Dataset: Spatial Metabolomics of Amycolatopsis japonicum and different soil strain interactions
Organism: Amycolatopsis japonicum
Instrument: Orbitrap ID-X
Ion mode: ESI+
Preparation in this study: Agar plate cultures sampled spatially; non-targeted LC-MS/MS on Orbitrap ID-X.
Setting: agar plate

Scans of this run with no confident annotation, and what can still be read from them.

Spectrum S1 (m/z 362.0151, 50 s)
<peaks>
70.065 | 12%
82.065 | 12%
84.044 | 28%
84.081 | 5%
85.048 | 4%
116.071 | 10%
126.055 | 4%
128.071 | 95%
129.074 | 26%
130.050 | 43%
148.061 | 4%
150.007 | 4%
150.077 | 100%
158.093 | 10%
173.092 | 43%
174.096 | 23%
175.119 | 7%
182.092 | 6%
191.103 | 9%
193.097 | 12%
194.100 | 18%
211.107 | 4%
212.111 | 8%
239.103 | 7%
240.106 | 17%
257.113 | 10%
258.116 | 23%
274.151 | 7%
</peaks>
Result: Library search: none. Formula: undetermined. Low-mass fragments fit 158.093 C6H12N3O2+, 150.077 C6H8N5+, 130.050 C5H8NO3+, 128.071 C6H10NO2+, 116.071 C5H10NO2+, 84.044 C4H6NO+, 82.065 C5H8N+, 70.065 C4H8N+. Commonly read as 84.044 (glutamate or glutamine fragment), though other structures fit.

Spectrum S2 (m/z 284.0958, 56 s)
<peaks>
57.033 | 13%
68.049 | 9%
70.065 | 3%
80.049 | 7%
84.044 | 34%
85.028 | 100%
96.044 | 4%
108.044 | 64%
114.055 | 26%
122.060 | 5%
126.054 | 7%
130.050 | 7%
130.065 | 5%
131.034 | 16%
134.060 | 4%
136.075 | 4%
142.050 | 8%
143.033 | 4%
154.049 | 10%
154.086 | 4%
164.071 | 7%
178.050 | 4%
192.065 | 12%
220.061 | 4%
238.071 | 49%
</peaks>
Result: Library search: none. Formula: undetermined. Low-mass fragments fit 154.049 C7H8NO3+, 142.050 C6H8NO3+, 131.034 C5H7O4+, 130.065 C9H8N+, 130.050 C5H8NO3+, 126.054 C6H8NO2+, 114.055 C5H8NO2+, 108.044 C6H6NO+, 85.028 C4H5O2+, 84.044 C4H6NO+, 80.049 C5H6N+, 68.049 C4H6N+, 57.033 C3H5O+. Commonly read as 84.044 (glutamate or glutamine fragment), though other structures fit.

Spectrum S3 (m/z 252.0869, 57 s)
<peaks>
56.050 | 15% = C3H6N+
81.045 | 17%
82.053 | 10%
84.045 | 9% = C4H6NO+
86.097 | 13%
87.100 | 9%
98.060 | 12% = C5H8NO+
107.061 | 15%
110.072 | 100%
111.056 | 14%
111.075 | 64%
123.056 | 8%
132.056 | 15% = C9H8O+•
133.064 | 66% = C9H9O+
134.072 | 20% = C9H10O+•
135.056 | 12%
138.067 | 9%
141.067 | 8%
144.067 | 10%
160.051 | 40% = C10H8O2+•
162.067 | 46% = C10H10O2+•
178.062 | 57% = C10H10O3+•
179.138 | 17%
180.078 | 41% = C10H12O3+•
188.047 | 43% = C11H8O3+•
190.062 | 25% = C11H10O3+•
206.058 | 17% = C11H10O4+•
234.053 | 19% = C12H10O5+•
</peaks>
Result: Likely formula C12H13NO5 ([M+H]+, ion C12H14NO5+). A better scan would help confirm this.

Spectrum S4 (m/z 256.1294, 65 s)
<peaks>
57.034 | 12% = C3H5O+
84.045 | 11% = C4H6NO+
85.029 | 76% = C4H5O2+
95.061 | 4% = C5H7N2+
97.029 | 37% = C5H5O2+
108.045 | 48% = C6H6NO+
114.056 | 5% = C5H8NO2+
126.056 | 100% = C6H8NO2+
130.051 | 3%
131.035 | 4%
</peaks>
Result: Likely formula C11H17N3O4 ([M+H]+, ion C11H18N3O4+).

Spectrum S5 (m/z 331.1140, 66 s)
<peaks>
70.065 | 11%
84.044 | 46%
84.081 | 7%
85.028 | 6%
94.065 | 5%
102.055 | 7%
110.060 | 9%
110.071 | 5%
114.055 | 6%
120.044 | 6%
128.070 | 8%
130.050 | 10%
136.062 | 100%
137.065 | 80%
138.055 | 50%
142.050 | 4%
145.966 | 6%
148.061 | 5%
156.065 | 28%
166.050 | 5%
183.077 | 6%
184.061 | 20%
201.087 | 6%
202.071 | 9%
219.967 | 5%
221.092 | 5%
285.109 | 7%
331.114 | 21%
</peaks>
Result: Composition C13H19N2O8+; not identified further.

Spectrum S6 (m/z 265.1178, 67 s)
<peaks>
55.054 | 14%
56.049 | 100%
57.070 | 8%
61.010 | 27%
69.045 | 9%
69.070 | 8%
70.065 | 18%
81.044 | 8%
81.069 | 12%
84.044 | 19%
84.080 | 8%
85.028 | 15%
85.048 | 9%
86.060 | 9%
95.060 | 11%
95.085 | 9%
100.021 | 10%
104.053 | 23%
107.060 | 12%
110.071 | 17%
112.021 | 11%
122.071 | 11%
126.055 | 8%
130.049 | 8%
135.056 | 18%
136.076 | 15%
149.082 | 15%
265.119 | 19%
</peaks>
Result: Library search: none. Formula: undetermined. Neutral losses: C5H7NO3 to 136.076. Low-mass fragments fit 149.082 C7H9N4+, 136.076 C8H10NO+, 130.049 C5H8NO3+, 126.055 C6H8NO2+, 122.071 C6H8N3+, 110.071 C5H8N3+, 107.060 C6H7N2+, 95.085 C7H11+, 95.060 C5H7N2+, 86.060 C4H8NO+, 85.028 C4H5O2+, 84.080 C5H10N+, 84.044 C4H6NO+, 81.069 C6H9+, 81.044 C4H5N2+, 70.065 C4H8N+, 69.070 C5H9+, 69.045 C3H5N2+, 57.070 C4H9+, 56.049 C3H6N+, 55.054 C4H7+. Commonly read as 110.071 (histidine immonium), 84.044 (glutamate or glutamine fragment), 70.065 (proline immonium), though other structures fit.

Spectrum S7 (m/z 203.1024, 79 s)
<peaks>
69.070 | 14% = C5H9+
70.065 | 4%
86.060 | 9% = C4H8NO+
86.096 | 100% = C5H12N+
90.055 | 7% = C3H8NO2+
114.055 | 5% = C5H8NO2+ (C3H7NO2 lost)
134.096 | 6%
</peaks>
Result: Tentatively 2-[[(2S)-2-acetamidopropanoyl]amino]propanoic acid, CC(=O)NC(C)C(=O)NC(C)C(=O)O or a related isomer (C8H14N2O4, [M+H]+). Likely class: Carboxylic acids and derivatives.
Possible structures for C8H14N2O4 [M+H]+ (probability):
- 2-[[(2S)-2-acetamidopropanoyl]amino]propanoic acid, CC(=O)NC(C)C(=O)NC(C)C(=O)O, p=0.38
- something else, p=0.62

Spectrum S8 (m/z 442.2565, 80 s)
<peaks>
70.065 | 13% = C4H8N+
82.065 | 11% = C5H8N+
84.044 | 4%
84.081 | 36% = C5H10N+
110.071 | 7% = C5H8N3+
110.096 | 7% = C7H12N+
124.076 | 14% = C7H10NO+
136.062 | 6% = C5H6N5+
141.102 | 26% = C7H13N2O+
148.075 | 5% = C9H10NO+
155.118 | 4% = C8H15N2O+
193.097 | 7% = C10H13N2O2+
233.141 | 14% = C14H19NO2+•
235.156 | 11% = C12H19N4O+
250.167 | 5% = C12H20N5O+
259.839 | 4%
274.167 | 5%
288.147 | 6%
290.162 | 37%
302.162 | 100% = C17H22N2O3+•
316.176 | 8% = C16H22N5O2+
342.158 | 12% = C20H18N6+•
344.173 | 7%
350.381 | 4%
359.183 | 10% = C17H23N6O3+ (C5H9N lost)
413.231 | 46%
425.231 | 10%
442.257 | 69% = C22H32N7O3+ precursor
</peaks>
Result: Likely formula C22H31N7O3 ([M+H]+, ion C22H32N7O3+).
